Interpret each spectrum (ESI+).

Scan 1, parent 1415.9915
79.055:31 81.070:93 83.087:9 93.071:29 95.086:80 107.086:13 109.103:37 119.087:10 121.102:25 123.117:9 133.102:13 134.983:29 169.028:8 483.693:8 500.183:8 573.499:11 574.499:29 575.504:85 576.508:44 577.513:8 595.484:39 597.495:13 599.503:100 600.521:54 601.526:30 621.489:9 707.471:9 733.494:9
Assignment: By mass alone: 133.102 C10H13+, 123.117 C9H15+, 107.086 C8H11+, 95.086 C7H11+, 93.071 C7H9+, 83.087 C6H11+, 81.070 C6H9+, 79.055 C6H7+. Observed at 6.1 min.

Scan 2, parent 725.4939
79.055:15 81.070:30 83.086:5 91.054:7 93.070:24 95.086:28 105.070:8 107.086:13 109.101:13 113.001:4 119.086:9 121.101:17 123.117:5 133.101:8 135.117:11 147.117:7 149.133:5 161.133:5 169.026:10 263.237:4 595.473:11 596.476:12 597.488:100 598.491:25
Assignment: By mass alone: 161.133 C12H17+, 149.133 C11H17+, 147.117 C11H15+, 135.117 C10H15+, 133.101 C10H13+, 123.117 C9H15+, 121.101 C9H13+, 119.086 C9H11+, 109.101 C8H13+, 107.086 C8H11+, 105.070 C8H9+, 95.086 C7H11+, 93.070 C7H9+, 91.054 C7H7+, 81.070 C6H9+, 79.055 C6H7+. Observed at 6.2 min.

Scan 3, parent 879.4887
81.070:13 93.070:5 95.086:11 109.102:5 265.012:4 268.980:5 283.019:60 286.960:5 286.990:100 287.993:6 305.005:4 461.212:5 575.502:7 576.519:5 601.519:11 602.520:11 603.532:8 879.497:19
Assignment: By mass alone: 109.102 C8H13+, 95.086 C7H11+, 93.070 C7H9+, 81.070 C6H9+. Observed at 5.3 min.

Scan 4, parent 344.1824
102.055:18[C4H8NO2+] 116.071:100[C5H10NO2+] 117.075:5 183.114:4 201.123:46[C9H17N2O3+] 202.129:4 227.106:15[C13H13N3O+•] 229.119:43[C10H17N2O4+] 230.123:4 232.931:10
Assignment: [M+H]+ of C15H25N3O6; a weak lead is Val-Glu-Pro, CC(C)C(N)C(=O)NC(CCC(=O)O)C(=O)N1CCCC1C(=O)O or something close to it. Class: Carboxylic acids and derivatives. Observed at 0.6 min.
Structure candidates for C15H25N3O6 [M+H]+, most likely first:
Val-Glu-Pro, CC(C)C(N)C(=O)NC(CCC(=O)O)C(=O)N1CCCC1C(=O)O, p=65%
Glu-Val-Pro, CC(C)C(NC(=O)C(N)CCC(=O)O)C(=O)N1CCCC1C(=O)O, p=7%
none of these, p=28%

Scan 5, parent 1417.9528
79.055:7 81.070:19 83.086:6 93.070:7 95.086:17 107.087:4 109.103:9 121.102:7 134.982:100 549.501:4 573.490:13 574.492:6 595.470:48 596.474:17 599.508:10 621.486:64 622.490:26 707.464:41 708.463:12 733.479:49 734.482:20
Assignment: Ion formula probably C80H139O16P2+. This ion alone may not settle the call. Some main peaks are unassigned, so the spectrum may be mixed. Observed at 5.6 min.

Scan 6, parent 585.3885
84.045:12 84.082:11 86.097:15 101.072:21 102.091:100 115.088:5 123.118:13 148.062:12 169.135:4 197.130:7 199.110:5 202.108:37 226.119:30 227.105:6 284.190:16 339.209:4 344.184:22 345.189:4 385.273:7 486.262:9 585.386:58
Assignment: By mass alone: 115.088 C5H11N2O+, 86.097 C5H12N+, 84.082 C5H10N+, 84.045 C4H6NO+. Observed at 2.0 min.

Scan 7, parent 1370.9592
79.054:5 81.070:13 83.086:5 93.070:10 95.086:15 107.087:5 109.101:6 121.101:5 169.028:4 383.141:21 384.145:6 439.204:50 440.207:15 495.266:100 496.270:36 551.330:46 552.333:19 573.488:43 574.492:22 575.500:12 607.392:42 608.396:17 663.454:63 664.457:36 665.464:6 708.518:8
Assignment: By mass alone: 121.101 C9H13+, 109.101 C8H13+, 95.086 C7H11+, 93.070 C7H9+, 81.070 C6H9+, 79.054 C6H7+. Observed at 5.9 min.

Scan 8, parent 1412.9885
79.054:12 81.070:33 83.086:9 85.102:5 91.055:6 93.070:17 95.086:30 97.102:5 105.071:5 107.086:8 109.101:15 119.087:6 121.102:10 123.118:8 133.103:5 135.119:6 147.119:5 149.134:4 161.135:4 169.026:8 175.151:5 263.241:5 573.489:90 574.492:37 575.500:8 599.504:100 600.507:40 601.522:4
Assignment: By mass alone: 121.102 C9H13+, 109.101 C8H13+, 107.086 C8H11+, 97.102 C7H13+, 95.086 C7H11+, 93.070 C7H9+, 91.055 C7H7+, 83.086 C6H11+, 81.070 C6H9+, 79.054 C6H7+. Observed at 5.9 min.

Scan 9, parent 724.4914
79.054:11[C6H7+] 81.070:22[C6H9+] 83.087:5[C6H11+] 91.054:7[C7H7+] 93.070:23[C7H9+] 95.086:23[C7H11+] 105.070:6[C8H9+] 107.086:12[C8H11+] 109.101:10[C8H13+] 119.086:8[C9H11+] 121.101:14[C9H13+] 123.118:4 131.086:6[C10H11+] 133.102:7[C10H13+] 135.117:10[C10H15+] 149.135:5 161.135:4 169.029:5 317.253:4 595.472:50 596.476:24 597.487:33 685.436:100
Assignment: Ion formula probably C38H72NNaO8P+. This ion alone may not settle the call. Observed at 5.9 min.

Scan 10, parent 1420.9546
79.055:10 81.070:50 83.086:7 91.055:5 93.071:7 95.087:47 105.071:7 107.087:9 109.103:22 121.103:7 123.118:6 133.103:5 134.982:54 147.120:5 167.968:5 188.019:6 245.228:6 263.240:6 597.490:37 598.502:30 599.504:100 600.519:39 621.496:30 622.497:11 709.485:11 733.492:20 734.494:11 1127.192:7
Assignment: By mass alone: 107.087 C8H11+, 105.071 C8H9+, 95.087 C7H11+, 93.071 C7H9+, 91.055 C7H7+, 83.086 C6H11+, 81.070 C6H9+, 79.055 C6H7+. Observed at 6.5 min.

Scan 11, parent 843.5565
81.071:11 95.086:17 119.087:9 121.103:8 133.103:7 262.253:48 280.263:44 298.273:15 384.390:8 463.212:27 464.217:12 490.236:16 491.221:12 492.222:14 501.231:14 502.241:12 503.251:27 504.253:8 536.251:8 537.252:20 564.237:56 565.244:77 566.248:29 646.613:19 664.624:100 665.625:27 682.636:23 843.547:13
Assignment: By mass alone: 95.086 C7H11+, 81.071 C6H9+. Observed at 6.0 min.

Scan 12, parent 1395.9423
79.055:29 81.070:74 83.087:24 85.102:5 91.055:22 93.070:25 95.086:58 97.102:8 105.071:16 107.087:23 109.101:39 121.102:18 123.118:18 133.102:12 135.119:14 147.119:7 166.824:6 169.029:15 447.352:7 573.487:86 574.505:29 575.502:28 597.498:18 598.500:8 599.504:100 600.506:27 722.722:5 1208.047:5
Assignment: By mass alone: 133.102 C10H13+, 121.102 C9H13+, 109.101 C8H13+, 107.087 C8H11+, 105.071 C8H9+, 97.102 C7H13+, 95.086 C7H11+, 93.070 C7H9+, 91.055 C7H7+, 85.102 C6H13+, 83.087 C6H11+, 81.070 C6H9+, 79.055 C6H7+. Possible markers: 91.055 (benzyl or tropylium). Observed at 6.2 min.

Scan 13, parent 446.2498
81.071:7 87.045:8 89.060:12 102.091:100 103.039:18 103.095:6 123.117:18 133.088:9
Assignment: Formula candidates: C20H36N3O8+ (77% of fragment height). By mass alone: 123.117 C9H15+, 103.039 C4H7O3+, 89.060 C4H9O2+, 87.045 C4H7O2+, 81.071 C6H9+. Observed at 2.1 min.

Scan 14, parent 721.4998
81.070:12[C6H9+] 83.086:31[C6H11+] 85.101:16[C6H13+] 95.086:19[C7H11+] 97.101:28[C7H13+] 109.101:11[C8H13+] 111.117:9[C8H15+] 123.117:6[C9H15+] 239.237:6[C16H31O+] 304.264:4 306.279:18 313.273:7[C19H37O3+] 447.350:4 549.407:4 549.488:100[C35H65O4+] 550.492:48 551.494:7
Assignment: Ion C38H74O10P+, likely [M+H]+ of C38H73O10P; structure open. Class: Glycerophospholipids. Observed at 5.4 min.

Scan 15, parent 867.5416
459.218:11 460.224:12[C27H30N3O4+] 461.230:8[C29H33O5+] 519.240:6[C32H31N4O3+] 520.256:5 531.238:6[C33H31N4O3+] 532.252:4 533.255:86[C33H33N4O3+] 534.259:34 535.270:4[C33H35N4O3+] 591.261:12[C35H35N4O5+] 592.268:30[C35H36N4O5+•] 593.276:100[C35H37N4O5+] 594.279:39 595.293:4 867.541:45[precursor]
Assignment: Ion formula probably C55H71N4O5+. Observed at 6.0 min.

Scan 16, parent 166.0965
83.061:24[C4H7N2+ (loss of C4H5NO)] 107.062:5 122.071:7[C6H8N3+ (loss of C2H4O)] 124.087:96[C6H10N3+ (loss of C2H2O)] 125.082:100 148.087:18[C8H10N3+ (loss of H2O)] 149.084:6 166.097:36[precursor]
Assignment: Ion C8H12N3O+, likely [M+H]+ of C8H11N3O; structure open. Observed at 6.6 min.
Structure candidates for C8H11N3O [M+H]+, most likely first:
N-(2,5-dimethylpyrimidin-4-yl)acetamide, CC(=O)Nc1nc(C)ncc1C (in silico), p=9%
CC(=O)Nc1cnc(C)nc1C (in silico), p=4%
CC(=O)Nc1nc(C)cnc1C (in silico), p=4%
none of these, p=83%

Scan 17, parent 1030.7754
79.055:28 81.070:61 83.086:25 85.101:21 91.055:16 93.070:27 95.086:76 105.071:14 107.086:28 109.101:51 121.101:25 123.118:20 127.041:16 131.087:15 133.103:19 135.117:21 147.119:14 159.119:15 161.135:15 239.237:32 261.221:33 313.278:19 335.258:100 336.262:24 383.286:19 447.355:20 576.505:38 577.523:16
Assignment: By mass alone: 135.117 C10H15+, 121.101 C9H13+, 109.101 C8H13+, 107.086 C8H11+, 105.071 C8H9+, 95.086 C7H11+, 93.070 C7H9+, 91.055 C7H7+, 85.101 C6H13+, 83.086 C6H11+, 81.070 C6H9+, 79.055 C6H7+. Possible markers: 91.055 (benzyl or tropylium). Observed at 6.5 min.

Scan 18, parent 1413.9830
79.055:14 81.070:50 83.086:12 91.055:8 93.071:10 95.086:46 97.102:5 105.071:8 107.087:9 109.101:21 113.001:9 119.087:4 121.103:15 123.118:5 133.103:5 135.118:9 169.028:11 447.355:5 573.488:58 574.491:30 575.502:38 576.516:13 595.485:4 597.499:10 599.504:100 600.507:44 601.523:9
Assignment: By mass alone: 135.118 C10H15+, 109.101 C8H13+, 107.087 C8H11+, 105.071 C8H9+, 95.086 C7H11+, 93.071 C7H9+, 91.055 C7H7+, 83.086 C6H11+, 81.070 C6H9+, 79.055 C6H7+. Observed at 6.1 min.

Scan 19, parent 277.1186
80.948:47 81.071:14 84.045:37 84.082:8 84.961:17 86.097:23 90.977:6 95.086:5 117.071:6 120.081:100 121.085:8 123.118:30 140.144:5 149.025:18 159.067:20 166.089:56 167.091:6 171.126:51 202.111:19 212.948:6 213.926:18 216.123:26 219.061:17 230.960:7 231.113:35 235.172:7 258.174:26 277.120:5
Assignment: Ion C14H17N2O4+, likely [M+H]+ of C14H16N2O4; structure open. Observed at 2.2 min.

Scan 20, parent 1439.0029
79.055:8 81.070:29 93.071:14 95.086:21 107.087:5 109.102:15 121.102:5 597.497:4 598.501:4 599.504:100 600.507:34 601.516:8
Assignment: By mass alone: 121.102 C9H13+, 109.102 C8H13+, 107.087 C8H11+, 95.086 C7H11+, 93.071 C7H9+, 81.070 C6H9+, 79.055 C6H7+. Observed at 6.2 min.

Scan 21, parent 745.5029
79.054:18[C6H7+] 81.070:51[C6H9+] 83.086:25[C6H11+] 85.101:15[C6H13+] 91.054:9[C7H7+] 93.070:25[C7H9+] 95.086:57[C7H11+] 97.101:14[C7H13+] 105.071:8 107.086:14[C8H11+] 109.101:32[C8H13+] 119.087:7 121.101:15[C9H13+] 123.118:11 131.087:6 133.103:7 135.117:12[C10H15+] 137.135:6 147.119:6 195.003:29[C3H9NaO6P+] 239.240:7 313.273:16[C19H37O3+] 317.252:5 447.354:8 572.486:7 573.488:100 574.492:49 575.503:88
Assignment: Ion C38H75NaO10P+, likely [M+Na]+ of C38H75O10P; structure open. Class: Glycerophospholipids. A better scan would help confirm this. Observed at 5.2 min.

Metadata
Sample origin: Zea mays
Acquired on: Q-Exactive
Preparation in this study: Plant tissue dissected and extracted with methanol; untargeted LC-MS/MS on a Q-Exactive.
Material: corn plant tissue
Treatment: untreated control
Extract: methanol
Project: Corn-Bacillus Interaction V
Accession: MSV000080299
